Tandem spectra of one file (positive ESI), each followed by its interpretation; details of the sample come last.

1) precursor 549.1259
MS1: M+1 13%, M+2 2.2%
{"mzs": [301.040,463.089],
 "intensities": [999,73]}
Tentative composition C25H25O14+. This scan alone may not settle the call. RT = 3121 s Energy setting: 35.
Ranked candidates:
Peonidin 3-(6''-malonyl-glucoside), COc1cc(-c2[o+]c3cc(O)cc(O)c3cc2OC2OC(COC(=O)CC(=O)O)C(O)C(O)C2O)ccc1O as [M]+, p=11%
Chrysoeriol 7-O-(6''-malonyl-glucoside), COc1cc(-c2cc(=O)c3c(O)cc(OC4OC(COC(=O)CC(=O)O)C(O)C(O)C4O)cc3o2)ccc1O as [M+H]+, p=4%
COc1c(OC2OC(COC(=O)CC(=O)O)C(O)C(O)C2O)cc2oc(-c3ccc(O)cc3)cc(=O)c2c1O as [M+H]+, p=3%
COc1c(OC2OC(COC(=O)CC(=O)O)C(O)C(O)C2O)cc2occ(-c3ccc(O)cc3)c(=O)c2c1O as [M+H]+, p=3%
Luteolin 4'-methyl ether 7-(6''-malonylglucoside), COc1ccc(-c2cc(=O)c3c(O)cc(OC4OC(COC(=O)CC(=O)O)C(O)C(O)C4O)cc3o2)cc1O as [M+H]+, p=3%
other, p=76%
Fragment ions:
463.089 = C21H19O12+
301.040 = C8H13O12+

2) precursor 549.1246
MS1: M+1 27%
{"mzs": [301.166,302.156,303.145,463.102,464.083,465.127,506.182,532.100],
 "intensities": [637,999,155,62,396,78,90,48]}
Tentative formulas, best first: C17H31N2O14P2+, score 0.11. RT = 3036 s Energy setting: 35.

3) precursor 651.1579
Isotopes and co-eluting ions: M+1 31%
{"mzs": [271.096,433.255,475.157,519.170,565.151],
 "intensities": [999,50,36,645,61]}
Tentative formulas, best first: C24H38NaO15P2+, score 0.47. RT = 3050 s Energy setting: 35.

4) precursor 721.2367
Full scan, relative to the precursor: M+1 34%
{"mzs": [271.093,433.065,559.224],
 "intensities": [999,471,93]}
Tentative composition C34H41O17+. This scan alone may not settle the call. Much of the strong signal is not assigned to this ion. RT = 3105 s Energy setting: 35.

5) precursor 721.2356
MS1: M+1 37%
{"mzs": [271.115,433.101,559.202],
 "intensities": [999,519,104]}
Tentative composition C34H41O17+. This scan alone may not settle the call. RT = 3110 s Energy setting: 35.

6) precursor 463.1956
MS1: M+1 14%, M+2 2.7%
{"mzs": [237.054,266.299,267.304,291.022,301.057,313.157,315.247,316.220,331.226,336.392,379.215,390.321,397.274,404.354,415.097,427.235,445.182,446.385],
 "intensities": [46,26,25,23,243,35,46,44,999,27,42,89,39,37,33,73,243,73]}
Tentative formulas, best first: C22H32NaO9+, score 0.15. RT = 3103 s Energy setting: 35.

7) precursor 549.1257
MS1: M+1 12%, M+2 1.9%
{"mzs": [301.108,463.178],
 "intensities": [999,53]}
Tentative composition C25H25O14+. This scan alone may not settle the call. RT = 3123 s Energy setting: 35.
Ranked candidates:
Peonidin 3-(6''-malonyl-glucoside), COc1cc(-c2[o+]c3cc(O)cc(O)c3cc2OC2OC(COC(=O)CC(=O)O)C(O)C(O)C2O)ccc1O as [M]+, p=11%
Chrysoeriol 7-O-(6''-malonyl-glucoside), COc1cc(-c2cc(=O)c3c(O)cc(OC4OC(COC(=O)CC(=O)O)C(O)C(O)C4O)cc3o2)ccc1O as [M+H]+, p=4%
COc1c(OC2OC(COC(=O)CC(=O)O)C(O)C(O)C2O)cc2oc(-c3ccc(O)cc3)cc(=O)c2c1O as [M+H]+, p=3%
COc1c(OC2OC(COC(=O)CC(=O)O)C(O)C(O)C2O)cc2occ(-c3ccc(O)cc3)c(=O)c2c1O as [M+H]+, p=3%
Luteolin 4'-methyl ether 7-(6''-malonylglucoside), COc1ccc(-c2cc(=O)c3c(O)cc(OC4OC(COC(=O)CC(=O)O)C(O)C(O)C4O)cc3o2)cc1O as [M+H]+, p=3%
other, p=76%
Fragment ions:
301.108 = C17H17O5+

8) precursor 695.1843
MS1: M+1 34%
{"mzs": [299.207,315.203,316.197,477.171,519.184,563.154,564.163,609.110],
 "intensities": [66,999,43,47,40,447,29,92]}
Tentative formulas, best first: C35H35BrF3N4O3+, score 0.09. RT = 3113 s Energy setting: 35.

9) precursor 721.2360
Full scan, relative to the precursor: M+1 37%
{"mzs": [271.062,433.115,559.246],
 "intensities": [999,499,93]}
Tentative composition C34H41O17+. This scan alone may not settle the call. RT = 3106 s Energy setting: 35.

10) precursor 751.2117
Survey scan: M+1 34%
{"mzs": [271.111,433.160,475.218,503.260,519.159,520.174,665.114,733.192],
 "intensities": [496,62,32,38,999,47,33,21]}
Tentative formulas, best first: C26H40N4NaO20+, score 0.48. RT = 3083 s Energy setting: 35.

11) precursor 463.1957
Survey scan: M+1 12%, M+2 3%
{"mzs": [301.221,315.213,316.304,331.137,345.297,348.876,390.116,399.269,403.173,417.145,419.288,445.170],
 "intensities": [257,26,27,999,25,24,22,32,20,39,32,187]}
Tentative formulas, best first: C23H29F2N4O2S+, score 0.18. RT = 3098 s Energy setting: 35.

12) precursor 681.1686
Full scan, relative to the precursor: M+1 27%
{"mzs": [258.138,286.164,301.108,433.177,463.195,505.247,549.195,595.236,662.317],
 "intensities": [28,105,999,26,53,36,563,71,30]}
Tentative composition C30H33O18+. This scan alone may not settle the call. RT = 3037 s Energy setting: 35.
Ranked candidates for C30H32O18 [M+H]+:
Chrysoeriol 7-O-(6''-malonyl-apiosyl-glucoside), COc1cc(-c2cc(=O)c3c(O)cc(OC4OC(COC(=O)CC(=O)O)C(O)C(O)C4OC4OCC(O)(CO)C4O)cc3o2)ccc1O, p=10%
other, p=90%
Fragment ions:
549.195 = C27H33O12+
301.108 = C17H17O5+

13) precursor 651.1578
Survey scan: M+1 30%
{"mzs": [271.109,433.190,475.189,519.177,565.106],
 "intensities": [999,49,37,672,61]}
Unassigned. RT = 3102 s Energy setting: 35.

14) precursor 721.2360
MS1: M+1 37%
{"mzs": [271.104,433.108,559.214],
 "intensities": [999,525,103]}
Tentative composition C34H41O17+. This scan alone may not settle the call. RT = 3107 s Energy setting: 35.
Fragment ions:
271.104 = C9H19O9+

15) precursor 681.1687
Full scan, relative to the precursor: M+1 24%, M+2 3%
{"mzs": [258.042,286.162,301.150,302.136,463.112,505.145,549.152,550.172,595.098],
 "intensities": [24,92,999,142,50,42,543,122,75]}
Tentative formulas, best first: C34H30N2NaO12+, score 0.40. RT = 3076 s Energy setting: 35.

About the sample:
Listed for the study as a whole: Petroselinum crispum, blank sample
MS platform: LTQ-FT (Thermo Fisher Scientific)
Sample metadata: cultivar: Paramount; organism: Petroselinum crispum; treatment: cultivation shelf grown
Data set: LC-MS analysis of parsley
Accession: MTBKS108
